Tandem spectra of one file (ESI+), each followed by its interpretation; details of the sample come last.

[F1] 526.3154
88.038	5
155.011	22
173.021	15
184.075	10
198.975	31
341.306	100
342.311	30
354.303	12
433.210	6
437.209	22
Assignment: A weak lead: LPS 18:0, C24H48NO9P, [M+H]+. Retention 7.4 min.
Peaks:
173.021 C3H10O6P+
184.075 C12H10NO+
341.306 C21H41O3+

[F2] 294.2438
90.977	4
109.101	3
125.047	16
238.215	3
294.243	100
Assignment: Ion C18H32NO2+, likely [M+H]+ of C18H31NO2; structure open. Retention 7.6 min.
Peaks:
109.101 C8H13+
125.047 C6H7NO2+•
294.243 C18H32NO2+ precursor

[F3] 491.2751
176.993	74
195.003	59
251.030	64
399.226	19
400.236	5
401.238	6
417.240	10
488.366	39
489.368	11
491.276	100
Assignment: A weak lead: LPG O-16:1, C22H45O8P, [M+Na]+. Retention 7.7 min.
Peaks:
176.993 C3H7NaO5P+
195.003 C3H9NaO6P+
251.030 C6H13NaO7P+
399.226 C19H37NaO5P+ loss of C3H8O3
491.276 C22H45NaO8P+ precursor

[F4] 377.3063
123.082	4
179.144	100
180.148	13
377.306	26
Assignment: Ion C24H41O3+, likely [M+H]+ of C24H40O3; structure open. Retention 7.8 min.
Ranked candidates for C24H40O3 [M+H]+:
0.14 CCCCCc1oc(C=CCCCCCCCCCCC(=O)O)c(C)c1C (in silico)
0.86 other
Peaks:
179.144 C12H19O+
377.306 C24H41O3+ precursor

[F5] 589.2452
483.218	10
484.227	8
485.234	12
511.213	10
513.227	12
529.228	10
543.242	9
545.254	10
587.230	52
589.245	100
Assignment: Ion formula probably C35H33N4O5+. Retention 8.6 min.

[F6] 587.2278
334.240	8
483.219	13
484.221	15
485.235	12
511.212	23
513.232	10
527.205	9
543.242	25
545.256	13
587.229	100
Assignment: Mass differences fit C2H4O2 to 527.205. Retention 8.7 min.

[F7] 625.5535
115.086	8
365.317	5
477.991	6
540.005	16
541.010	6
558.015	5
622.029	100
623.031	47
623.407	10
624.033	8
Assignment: The ion is C37H73N2O5+. Much of the strong signal is not assigned to this ion. Retention 8.8 min.

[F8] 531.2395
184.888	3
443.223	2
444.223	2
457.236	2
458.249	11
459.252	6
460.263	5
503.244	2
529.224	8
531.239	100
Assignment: Ion formula probably C33H31N4O3+. Retention 9.1 min.

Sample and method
Species: Kyphosus vaigiensis
Mass spectrometer: maXis
Preparation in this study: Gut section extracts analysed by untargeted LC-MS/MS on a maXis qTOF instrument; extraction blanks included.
Treatment: mixed Sargassum and Gracilaria diet
Material: hindgut
Setting: farmed
Dataset: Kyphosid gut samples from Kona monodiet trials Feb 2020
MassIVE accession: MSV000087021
